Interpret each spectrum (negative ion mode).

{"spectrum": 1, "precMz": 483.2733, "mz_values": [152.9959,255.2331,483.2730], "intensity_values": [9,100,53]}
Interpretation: Likely the lipid LPG 16:0 (C22H45O9P, [M-H]-). Energy setting: 27.5.
Fragment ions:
  483.2730: C22H44O9P- precursor
  255.2331: C16H31O2-
  152.9959: C3H6O5P-

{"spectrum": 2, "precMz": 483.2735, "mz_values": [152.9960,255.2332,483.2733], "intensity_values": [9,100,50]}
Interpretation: Tentatively the lipid LPG 16:0 (C22H45O9P, [M-H]-). Energy setting: 27.5.
Fragment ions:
  483.2733: C22H44O9P- precursor
  255.2332: C16H31O2-
  152.9960: C3H6O5P-

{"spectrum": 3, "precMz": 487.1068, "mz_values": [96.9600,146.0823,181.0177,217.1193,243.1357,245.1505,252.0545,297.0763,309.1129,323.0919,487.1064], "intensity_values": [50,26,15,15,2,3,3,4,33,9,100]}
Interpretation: Candidate ion formulas, none certain: C16H27N2O11S2- 0.56. Assuming C16H27N2O11S2-: fragment formulas: 323.0919 C11H19N2O7S-, 309.1129 C11H21N2O6S-, 297.0763 C9H17N2O7S-, 252.0545 C8H14NO6S-, 245.1505 C11H21N2O4-, 217.1193 C9H17N2O4-, 181.0177 C5H9O5S-, 146.0823 C6H12NO3-, 96.9600 HO4S-. Energy setting: 27.5.

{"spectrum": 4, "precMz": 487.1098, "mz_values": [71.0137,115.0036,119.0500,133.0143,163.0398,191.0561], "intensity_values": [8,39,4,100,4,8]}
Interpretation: Ion formula probably C20H23O14-. Energy setting: 27.5.
Fragment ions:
  191.0561: C7H11O6-
  133.0143: C4H5O5-
  115.0036: C4H3O4-
  71.0137: C3H3O2-

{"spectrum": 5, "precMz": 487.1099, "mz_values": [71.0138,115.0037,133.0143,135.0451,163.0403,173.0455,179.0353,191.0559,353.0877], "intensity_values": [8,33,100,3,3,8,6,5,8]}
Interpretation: Ion formula probably C20H23O14-. Energy setting: 27.5.
Fragment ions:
  353.0877: C16H17O9- (C4H6O5 lost)
  191.0559: C7H11O6-
  179.0353: C9H7O4-
  173.0455: C7H9O5-
  133.0143: C4H5O5-
  115.0037: C4H3O4-
  71.0138: C3H3O2-

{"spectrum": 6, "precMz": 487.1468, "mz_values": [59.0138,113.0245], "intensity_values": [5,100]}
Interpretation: Ion formula probably C21H27O13-. Energy setting: 27.5.
Fragment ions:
  113.0245: C5H5O3-
  59.0138: C2H3O2-

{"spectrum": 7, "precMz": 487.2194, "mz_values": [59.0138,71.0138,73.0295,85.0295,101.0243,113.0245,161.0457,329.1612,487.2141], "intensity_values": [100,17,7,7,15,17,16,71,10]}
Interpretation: Ion formula probably C23H35O11-. Energy setting: 27.5.
Fragment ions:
  487.2141: C23H35O11- precursor
  329.1612: C16H25O7- (C7H10O4 lost)
  161.0457: C6H9O5-
  113.0245: C5H5O3-
  101.0243: C4H5O3-
  85.0295: C4H5O2-
  73.0295: C3H5O2-
  71.0138: C3H3O2-
  59.0138: C2H3O2-

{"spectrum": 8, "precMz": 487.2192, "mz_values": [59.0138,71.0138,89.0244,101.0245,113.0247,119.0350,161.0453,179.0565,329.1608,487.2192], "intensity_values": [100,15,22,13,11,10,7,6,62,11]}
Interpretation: Ion formula probably C23H35O11-. Energy setting: 27.5.
Fragment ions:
  487.2192: C23H35O11- precursor
  329.1608: C16H25O7- (C7H10O4 lost)
  179.0565: C6H11O6-
  161.0453: C6H9O5-
  119.0350: C4H7O4-
  113.0247: C5H5O3-
  101.0245: C4H5O3-
  89.0244: C3H5O3-
  71.0138: C3H3O2-
  59.0138: C2H3O2-

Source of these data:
Study organism: Coptis chinensis
Mass spectrometer: Q Exactive
Project: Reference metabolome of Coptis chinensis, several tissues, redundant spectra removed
